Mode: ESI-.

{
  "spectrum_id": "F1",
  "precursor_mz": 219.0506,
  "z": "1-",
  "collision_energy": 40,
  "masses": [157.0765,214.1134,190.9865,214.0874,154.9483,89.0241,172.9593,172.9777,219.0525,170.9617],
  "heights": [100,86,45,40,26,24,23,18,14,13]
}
Best ion formula, uncertain: C8H11O7-. Another ion of the same compound would help confirm this. Some main peaks are unassigned, so the spectrum may be mixed. The spectrum may be mixed. tR 253 s.

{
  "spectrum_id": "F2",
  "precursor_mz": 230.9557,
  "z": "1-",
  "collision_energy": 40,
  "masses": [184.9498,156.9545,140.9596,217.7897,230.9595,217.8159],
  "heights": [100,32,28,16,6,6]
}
Likely inorganic or metal-containing ion. This scan alone may not settle the call. Estimated probability 0.78. tR 255 s.

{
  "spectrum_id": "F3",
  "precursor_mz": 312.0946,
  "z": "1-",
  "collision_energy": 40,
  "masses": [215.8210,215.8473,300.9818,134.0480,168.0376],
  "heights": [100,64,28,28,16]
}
Composition C11H14N5O6-; not identified further. Another ion of the same compound would help confirm this. Some main peaks are unassigned, so the spectrum may be mixed. tR 252 s.

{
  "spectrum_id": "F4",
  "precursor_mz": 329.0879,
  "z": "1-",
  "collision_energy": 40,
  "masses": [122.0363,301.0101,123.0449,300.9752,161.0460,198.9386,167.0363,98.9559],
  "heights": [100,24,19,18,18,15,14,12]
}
Ion C14H17O9-, likely [M-H]- of C14H18O9; structure open. Estimated probability 0.88. tR 254 s.
Peaks:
- 122.0363 C7H6O2-•
- 123.0449 C7H7O2-

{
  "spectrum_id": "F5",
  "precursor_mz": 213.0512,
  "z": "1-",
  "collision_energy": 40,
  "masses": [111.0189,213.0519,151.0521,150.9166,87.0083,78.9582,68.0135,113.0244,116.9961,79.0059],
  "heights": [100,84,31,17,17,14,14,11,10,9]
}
Not annotated. The spectrum may be mixed. tR 249 s.

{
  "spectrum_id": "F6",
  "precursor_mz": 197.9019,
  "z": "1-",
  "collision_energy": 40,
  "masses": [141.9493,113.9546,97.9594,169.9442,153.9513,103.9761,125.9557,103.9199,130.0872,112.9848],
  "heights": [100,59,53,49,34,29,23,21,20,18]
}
Likely inorganic or metal-containing ion. Estimated probability 0.80. The spectrum may be mixed. tR 248 s.

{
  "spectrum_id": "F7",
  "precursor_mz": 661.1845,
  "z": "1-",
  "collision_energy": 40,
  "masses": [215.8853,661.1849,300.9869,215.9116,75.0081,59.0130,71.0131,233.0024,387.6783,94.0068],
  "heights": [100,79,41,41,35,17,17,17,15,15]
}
Not annotated. tR 254 s.

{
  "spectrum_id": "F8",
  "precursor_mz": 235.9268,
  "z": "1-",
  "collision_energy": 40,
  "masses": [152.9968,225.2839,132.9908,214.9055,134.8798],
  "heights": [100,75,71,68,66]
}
Likely inorganic or metal-containing ion. This scan alone may not settle the call. Estimated probability 0.78. tR 257 s.

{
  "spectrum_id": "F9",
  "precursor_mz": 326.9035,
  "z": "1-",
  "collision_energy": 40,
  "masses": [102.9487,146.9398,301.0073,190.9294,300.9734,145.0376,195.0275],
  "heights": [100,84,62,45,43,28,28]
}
Likely inorganic or metal-containing ion. Estimated probability 0.80. tR 255 s.

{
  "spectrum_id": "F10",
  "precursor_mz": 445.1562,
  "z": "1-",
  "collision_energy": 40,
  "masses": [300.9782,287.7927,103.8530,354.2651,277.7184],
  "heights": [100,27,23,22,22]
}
Best ion formula, uncertain: C16H29O14-. Another ion of the same compound would help confirm this. Some main peaks are unassigned, so the spectrum may be mixed. tR 257 s.

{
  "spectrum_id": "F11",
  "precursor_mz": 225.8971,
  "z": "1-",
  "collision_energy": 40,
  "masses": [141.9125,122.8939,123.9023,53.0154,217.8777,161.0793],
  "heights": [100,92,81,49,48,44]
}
Likely inorganic or metal-containing ion. This scan alone may not settle the call. Estimated probability 0.78. tR 248 s.

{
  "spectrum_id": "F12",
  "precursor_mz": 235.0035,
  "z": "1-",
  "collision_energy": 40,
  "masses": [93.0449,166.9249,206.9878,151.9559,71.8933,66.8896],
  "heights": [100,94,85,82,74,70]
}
Likely inorganic or metal-containing ion. Estimated probability 0.65. The spectrum may be mixed. tR 252 s.

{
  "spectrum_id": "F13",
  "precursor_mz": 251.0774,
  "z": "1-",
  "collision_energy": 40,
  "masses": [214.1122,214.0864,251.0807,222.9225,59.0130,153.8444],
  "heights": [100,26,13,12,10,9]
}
Best ion formula, uncertain: C9H15O8-. This scan alone may not settle the call. Some main peaks are unassigned, so the spectrum may be mixed. tR 254 s.

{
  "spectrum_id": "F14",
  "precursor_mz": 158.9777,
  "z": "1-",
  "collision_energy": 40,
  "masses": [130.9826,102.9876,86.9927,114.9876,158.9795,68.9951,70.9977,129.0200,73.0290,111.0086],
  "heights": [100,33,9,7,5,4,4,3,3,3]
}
Probably not a sample metabolite as such: magnesium adduct ion, MgC3H3O6-. Estimated probability 0.86. tR 256 s.

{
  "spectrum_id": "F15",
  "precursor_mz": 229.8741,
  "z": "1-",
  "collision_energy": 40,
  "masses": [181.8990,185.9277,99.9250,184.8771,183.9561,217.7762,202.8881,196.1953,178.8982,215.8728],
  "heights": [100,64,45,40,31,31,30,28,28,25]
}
Likely inorganic or metal-containing ion. Estimated probability 0.80. The spectrum may be mixed. tR 256 s.

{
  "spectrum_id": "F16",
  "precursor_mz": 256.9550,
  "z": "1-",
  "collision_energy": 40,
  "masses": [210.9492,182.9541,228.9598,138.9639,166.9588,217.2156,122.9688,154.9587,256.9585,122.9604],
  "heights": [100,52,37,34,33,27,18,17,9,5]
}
Likely inorganic or metal-containing ion. Estimated probability 0.80. tR 253 s.

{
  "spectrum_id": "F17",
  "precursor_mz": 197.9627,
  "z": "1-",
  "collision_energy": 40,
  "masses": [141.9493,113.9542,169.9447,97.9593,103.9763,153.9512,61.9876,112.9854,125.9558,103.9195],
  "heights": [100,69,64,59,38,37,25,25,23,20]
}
Likely inorganic or metal-containing ion. Estimated probability 0.80. The spectrum may be mixed. tR 253 s.

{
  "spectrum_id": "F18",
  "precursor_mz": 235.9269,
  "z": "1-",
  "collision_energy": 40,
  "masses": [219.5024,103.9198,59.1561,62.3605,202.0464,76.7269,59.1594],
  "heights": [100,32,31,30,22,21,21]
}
Likely inorganic or metal-containing ion. This scan alone may not settle the call. Estimated probability 0.76. tR 250 s.

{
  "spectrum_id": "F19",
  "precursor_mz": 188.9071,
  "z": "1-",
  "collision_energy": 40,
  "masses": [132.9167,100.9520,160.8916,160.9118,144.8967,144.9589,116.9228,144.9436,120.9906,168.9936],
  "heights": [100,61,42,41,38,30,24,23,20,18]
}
Likely inorganic or metal-containing ion. Estimated probability 0.80. The spectrum may be mixed. tR 252 s.

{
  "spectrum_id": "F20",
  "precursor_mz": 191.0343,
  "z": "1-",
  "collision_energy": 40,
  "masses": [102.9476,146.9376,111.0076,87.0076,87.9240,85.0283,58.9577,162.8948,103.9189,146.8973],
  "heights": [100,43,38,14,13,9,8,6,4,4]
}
Likely inorganic or metal-containing ion. Estimated probability 0.80. The spectrum may be mixed. tR 252 s.

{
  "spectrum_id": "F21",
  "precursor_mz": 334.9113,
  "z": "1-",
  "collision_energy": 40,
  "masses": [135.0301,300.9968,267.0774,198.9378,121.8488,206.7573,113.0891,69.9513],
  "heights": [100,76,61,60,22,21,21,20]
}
Likely inorganic or metal-containing ion. This scan alone may not settle the call. Estimated probability 0.78. The spectrum may be mixed. tR 255 s.

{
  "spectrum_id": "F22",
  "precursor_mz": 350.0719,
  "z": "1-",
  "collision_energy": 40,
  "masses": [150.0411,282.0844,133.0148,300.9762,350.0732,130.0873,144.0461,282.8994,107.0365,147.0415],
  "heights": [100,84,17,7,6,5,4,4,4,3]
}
Ion C11H13N5NaO7-, likely [M-H+HCOONa]- of C10H13N5O5; structure open. Another ion of the same compound would help confirm this. Estimated probability 0.88. tR 249 s.
Peaks:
- 150.0411 C5H4N5O-
- 350.0732 C11H13N5NaO7- precursor

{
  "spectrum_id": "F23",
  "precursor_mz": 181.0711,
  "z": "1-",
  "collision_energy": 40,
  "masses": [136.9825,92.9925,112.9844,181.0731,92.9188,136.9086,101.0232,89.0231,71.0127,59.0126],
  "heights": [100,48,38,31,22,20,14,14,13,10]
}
Composition C6H13O6-; not identified further. This scan alone may not settle the call. Some main peaks are unassigned, so the spectrum may be mixed. The spectrum may be mixed. tR 248 s.

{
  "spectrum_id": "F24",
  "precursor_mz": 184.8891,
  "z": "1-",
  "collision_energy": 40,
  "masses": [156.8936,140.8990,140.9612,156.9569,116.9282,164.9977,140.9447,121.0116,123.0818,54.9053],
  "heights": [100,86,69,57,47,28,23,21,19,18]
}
Likely inorganic or metal-containing ion. Estimated probability 0.80. The spectrum may be mixed. tR 250 s.

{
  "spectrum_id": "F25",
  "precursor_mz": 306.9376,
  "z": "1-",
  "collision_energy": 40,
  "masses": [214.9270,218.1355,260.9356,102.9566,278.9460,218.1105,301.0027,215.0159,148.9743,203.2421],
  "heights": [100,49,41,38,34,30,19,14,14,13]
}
Likely inorganic or metal-containing ion. Estimated probability 0.80. The spectrum may be mixed. tR 253 s.

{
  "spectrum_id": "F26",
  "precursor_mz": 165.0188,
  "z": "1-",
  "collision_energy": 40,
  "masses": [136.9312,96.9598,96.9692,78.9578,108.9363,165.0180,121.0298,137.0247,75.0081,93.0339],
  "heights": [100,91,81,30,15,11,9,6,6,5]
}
Best ion formula, uncertain: C8H5O4-. Some main peaks are unassigned, so the spectrum may be mixed. The spectrum may be mixed. tR 255 s.

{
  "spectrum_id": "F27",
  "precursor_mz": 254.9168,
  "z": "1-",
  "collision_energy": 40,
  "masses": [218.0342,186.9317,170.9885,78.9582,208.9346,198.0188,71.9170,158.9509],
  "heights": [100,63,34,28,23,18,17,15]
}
Likely inorganic or metal-containing ion. This scan alone may not settle the call. Estimated probability 0.78. The spectrum may be mixed. tR 251 s.

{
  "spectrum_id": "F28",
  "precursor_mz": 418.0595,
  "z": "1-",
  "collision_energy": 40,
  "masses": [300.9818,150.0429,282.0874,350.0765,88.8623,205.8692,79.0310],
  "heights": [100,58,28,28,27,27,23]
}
Not annotated. tR 248 s.

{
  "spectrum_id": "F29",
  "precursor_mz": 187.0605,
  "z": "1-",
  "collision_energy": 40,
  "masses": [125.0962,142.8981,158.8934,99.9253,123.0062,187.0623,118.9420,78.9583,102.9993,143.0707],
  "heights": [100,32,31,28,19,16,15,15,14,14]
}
Not annotated. The spectrum may be mixed. tR 256 s.

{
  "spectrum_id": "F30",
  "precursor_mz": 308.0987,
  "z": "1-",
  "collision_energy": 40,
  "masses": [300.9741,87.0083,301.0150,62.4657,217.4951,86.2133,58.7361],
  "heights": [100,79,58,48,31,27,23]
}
Best ion formula, uncertain: C11H18NO9-. Some main peaks are unassigned, so the spectrum may be mixed. tR 248 s.

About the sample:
Sample origin: Triticum aestivum
MS platform: Thermo Q Exactive HF-X Orbitrap
Study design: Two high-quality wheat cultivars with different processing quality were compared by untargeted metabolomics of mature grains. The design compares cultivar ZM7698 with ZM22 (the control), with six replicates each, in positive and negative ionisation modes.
Method: negative polarity, C18
Extract: 80% methanol
Material: grain
Strain: Zhoumai 22
Run details: cultivar: ZM22
Title: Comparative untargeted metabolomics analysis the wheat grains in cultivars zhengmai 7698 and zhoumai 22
